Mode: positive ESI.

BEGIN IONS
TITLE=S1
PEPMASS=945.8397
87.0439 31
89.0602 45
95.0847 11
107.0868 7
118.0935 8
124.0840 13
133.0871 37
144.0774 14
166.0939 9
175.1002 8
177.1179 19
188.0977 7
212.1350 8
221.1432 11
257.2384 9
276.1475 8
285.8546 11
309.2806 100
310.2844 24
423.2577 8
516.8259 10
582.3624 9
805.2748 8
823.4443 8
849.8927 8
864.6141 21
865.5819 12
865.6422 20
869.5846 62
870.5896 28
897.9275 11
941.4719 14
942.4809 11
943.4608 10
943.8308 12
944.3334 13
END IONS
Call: Small ions: 95.0847 C7H11+, 89.0602 C4H9O2+, 87.0439 C4H7O2+. Often a marker: 89.0602 (polyethylene glycol unit); isomers are possible. tR 6.0 min.

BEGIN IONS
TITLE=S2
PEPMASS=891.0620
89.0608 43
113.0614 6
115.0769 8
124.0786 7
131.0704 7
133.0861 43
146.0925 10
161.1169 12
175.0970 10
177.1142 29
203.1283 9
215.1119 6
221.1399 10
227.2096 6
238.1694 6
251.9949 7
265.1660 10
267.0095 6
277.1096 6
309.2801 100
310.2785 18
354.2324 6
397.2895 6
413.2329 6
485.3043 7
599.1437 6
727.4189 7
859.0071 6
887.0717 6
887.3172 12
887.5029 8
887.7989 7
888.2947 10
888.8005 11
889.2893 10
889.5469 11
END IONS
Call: Small ions: 131.0704 C6H11O3+. tR 6.0 min.

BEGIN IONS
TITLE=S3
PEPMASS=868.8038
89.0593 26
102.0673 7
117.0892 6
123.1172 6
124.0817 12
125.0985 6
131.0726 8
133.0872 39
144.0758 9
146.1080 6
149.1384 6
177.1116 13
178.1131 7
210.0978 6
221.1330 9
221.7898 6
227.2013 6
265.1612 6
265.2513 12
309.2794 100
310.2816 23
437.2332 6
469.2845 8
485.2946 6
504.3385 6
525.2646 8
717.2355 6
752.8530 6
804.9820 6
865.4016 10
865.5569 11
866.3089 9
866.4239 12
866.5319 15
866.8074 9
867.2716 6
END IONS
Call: Small ions: 149.1384 C5H17N4O+, 144.0758 C5H10N3O2+, 123.1172 C9H15+, 89.0593 C4H9O2+. Often a marker: 89.0593 (polyethylene glycol unit); isomers are possible. tR 6.1 min.

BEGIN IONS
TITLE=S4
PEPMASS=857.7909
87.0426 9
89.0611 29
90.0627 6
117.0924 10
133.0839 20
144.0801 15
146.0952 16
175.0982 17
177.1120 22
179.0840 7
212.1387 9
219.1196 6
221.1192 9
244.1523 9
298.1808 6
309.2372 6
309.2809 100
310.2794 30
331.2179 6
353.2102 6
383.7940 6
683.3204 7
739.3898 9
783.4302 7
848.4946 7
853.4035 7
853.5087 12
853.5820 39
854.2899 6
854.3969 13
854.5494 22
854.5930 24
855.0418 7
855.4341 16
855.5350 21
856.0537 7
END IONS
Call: Small ions: 144.0801 C10H10N+. tR 6.1 min.

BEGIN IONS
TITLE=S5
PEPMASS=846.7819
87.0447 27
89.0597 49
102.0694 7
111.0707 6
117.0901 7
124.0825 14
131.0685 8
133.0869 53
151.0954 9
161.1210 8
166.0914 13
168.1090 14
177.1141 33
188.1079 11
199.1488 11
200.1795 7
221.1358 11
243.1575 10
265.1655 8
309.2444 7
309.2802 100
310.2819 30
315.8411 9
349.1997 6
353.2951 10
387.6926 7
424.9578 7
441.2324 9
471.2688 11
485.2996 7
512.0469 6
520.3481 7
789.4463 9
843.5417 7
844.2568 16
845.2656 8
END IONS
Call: Small ions: 89.0597 C4H9O2+, 87.0447 C4H7O2+. Often a marker: 89.0597 (polyethylene glycol unit); isomers are possible. tR 6.1 min.

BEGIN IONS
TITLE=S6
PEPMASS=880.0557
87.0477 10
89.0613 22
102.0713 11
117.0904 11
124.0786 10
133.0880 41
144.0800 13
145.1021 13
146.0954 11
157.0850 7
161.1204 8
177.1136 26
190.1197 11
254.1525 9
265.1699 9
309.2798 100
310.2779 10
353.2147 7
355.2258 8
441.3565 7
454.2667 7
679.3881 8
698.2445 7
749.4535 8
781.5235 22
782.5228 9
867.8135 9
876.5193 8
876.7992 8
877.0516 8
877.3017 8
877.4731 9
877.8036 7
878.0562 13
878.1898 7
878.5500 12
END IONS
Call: Small ions: 146.0954 C10H12N+, 144.0800 C10H10N+. tR 6.1 min.

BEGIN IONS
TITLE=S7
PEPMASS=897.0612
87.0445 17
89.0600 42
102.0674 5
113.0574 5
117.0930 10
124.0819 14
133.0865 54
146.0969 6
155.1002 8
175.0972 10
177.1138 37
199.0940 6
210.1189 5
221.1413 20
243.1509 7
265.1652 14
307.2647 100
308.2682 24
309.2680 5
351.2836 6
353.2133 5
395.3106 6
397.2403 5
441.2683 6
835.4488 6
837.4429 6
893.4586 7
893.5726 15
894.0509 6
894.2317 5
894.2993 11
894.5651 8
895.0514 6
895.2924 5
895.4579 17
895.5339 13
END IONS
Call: Small ions: 146.0969 C10H12N+, 89.0600 C4H9O2+, 87.0445 C4H7O2+. Often a marker: 89.0600 (polyethylene glycol unit); isomers are possible. tR 6.5 min.

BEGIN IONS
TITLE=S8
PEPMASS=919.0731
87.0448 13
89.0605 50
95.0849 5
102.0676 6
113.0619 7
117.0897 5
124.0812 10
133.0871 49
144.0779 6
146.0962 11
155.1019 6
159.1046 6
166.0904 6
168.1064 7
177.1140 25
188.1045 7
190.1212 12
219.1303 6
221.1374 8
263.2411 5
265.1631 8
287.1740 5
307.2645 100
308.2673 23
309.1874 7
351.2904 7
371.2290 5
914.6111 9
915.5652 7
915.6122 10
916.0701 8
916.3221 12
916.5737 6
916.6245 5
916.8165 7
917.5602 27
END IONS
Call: Small ions: 146.0962 C10H12N+, 95.0849 C7H11+, 89.0605 C4H9O2+, 87.0448 C4H7O2+. Often a marker: 89.0605 (polyethylene glycol unit); isomers are possible. tR 6.5 min.

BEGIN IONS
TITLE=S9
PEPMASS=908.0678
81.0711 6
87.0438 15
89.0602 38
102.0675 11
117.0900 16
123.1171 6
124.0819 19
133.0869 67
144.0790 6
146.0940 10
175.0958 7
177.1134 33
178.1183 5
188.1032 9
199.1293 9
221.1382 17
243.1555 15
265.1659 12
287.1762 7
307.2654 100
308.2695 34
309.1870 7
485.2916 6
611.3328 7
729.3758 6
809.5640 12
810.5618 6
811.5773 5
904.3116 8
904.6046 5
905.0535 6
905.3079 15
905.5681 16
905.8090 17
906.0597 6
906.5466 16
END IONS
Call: Small ions: 123.1171 C9H15+, 89.0602 C4H9O2+, 87.0438 C4H7O2+. Often a marker: 89.0602 (polyethylene glycol unit); isomers are possible. tR 6.5 min.

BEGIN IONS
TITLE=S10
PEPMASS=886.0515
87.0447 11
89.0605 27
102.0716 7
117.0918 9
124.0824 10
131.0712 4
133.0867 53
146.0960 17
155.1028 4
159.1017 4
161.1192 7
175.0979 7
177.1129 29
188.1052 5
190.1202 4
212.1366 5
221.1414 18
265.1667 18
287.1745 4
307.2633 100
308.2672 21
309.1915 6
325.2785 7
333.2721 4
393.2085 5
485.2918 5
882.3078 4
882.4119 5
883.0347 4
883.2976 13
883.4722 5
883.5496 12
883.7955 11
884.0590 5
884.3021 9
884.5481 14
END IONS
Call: Small ions: 146.0960 C10H12N+, 117.0918 C6H13O2+, 89.0605 C4H9O2+, 87.0447 C4H7O2+. Often a marker: 89.0605 (polyethylene glycol unit); isomers are possible. tR 6.5 min.

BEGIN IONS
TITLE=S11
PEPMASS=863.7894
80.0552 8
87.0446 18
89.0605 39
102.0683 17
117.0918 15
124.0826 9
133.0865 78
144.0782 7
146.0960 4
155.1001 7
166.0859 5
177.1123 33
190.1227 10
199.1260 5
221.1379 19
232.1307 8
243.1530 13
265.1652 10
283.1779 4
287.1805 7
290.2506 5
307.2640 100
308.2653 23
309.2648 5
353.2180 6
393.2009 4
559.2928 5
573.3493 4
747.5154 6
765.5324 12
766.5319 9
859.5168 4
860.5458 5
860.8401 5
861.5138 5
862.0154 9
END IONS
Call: Small ions: 117.0918 C6H13O2+, 89.0605 C4H9O2+, 87.0446 C4H7O2+. Often a marker: 89.0605 (polyethylene glycol unit); isomers are possible. tR 6.5 min.

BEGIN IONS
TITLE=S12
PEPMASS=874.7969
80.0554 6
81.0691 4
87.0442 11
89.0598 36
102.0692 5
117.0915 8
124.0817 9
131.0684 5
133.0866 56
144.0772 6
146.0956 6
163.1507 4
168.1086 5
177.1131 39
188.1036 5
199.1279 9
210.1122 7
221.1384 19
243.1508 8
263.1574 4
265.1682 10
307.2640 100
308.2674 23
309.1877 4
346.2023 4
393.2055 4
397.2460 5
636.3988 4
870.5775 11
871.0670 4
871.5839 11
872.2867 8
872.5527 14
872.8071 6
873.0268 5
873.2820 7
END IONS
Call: Small ions: 146.0956 C10H12N+, 117.0915 C6H13O2+, 89.0598 C4H9O2+, 87.0442 C4H7O2+. Often a marker: 89.0598 (polyethylene glycol unit); isomers are possible. tR 6.5 min.

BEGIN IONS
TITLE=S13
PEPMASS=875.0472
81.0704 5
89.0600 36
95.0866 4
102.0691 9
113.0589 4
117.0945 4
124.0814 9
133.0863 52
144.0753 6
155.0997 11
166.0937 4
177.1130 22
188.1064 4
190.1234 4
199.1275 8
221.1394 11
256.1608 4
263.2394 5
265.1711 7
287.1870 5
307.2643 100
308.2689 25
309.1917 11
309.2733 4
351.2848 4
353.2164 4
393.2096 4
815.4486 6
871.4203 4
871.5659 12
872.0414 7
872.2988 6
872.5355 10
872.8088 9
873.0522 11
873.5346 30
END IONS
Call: Small ions: 89.0600 C4H9O2+, 81.0704 C6H9+. Often a marker: 89.0600 (polyethylene glycol unit); isomers are possible. tR 6.5 min.

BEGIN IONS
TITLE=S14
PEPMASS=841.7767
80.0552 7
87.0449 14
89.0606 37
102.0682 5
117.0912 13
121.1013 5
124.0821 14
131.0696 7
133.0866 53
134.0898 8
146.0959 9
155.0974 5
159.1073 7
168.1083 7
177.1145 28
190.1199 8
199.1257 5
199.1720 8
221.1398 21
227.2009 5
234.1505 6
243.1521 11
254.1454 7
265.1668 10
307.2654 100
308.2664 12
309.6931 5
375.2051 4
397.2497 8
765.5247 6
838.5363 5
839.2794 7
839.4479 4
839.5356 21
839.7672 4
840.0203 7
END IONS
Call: Small ions: 146.0959 C10H12N+, 121.1013 C9H13+, 117.0912 C6H13O2+, 87.0449 C4H7O2+. tR 6.5 min.

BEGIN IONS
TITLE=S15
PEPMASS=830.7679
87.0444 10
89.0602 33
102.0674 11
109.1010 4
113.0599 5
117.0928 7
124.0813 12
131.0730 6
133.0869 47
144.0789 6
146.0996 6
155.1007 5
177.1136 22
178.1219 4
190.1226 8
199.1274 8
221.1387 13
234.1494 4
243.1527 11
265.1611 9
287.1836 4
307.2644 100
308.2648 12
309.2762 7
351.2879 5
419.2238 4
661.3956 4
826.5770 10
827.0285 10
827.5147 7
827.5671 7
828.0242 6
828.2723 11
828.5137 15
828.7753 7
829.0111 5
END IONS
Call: Small ions: 113.0599 C6H9O2+, 89.0602 C4H9O2+, 87.0444 C4H7O2+. Often a marker: 89.0602 (polyethylene glycol unit); isomers are possible. tR 6.5 min.

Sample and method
Sample origin: Homo sapiens
MS platform: maXis
Study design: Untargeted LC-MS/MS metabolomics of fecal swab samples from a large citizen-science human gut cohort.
Sample: material: feces; extract: 90% ethanol, resuspended in 50% methanol; clinical group: unhealthy (not otherwise specified)
Dataset: AmericanGut3K dataset
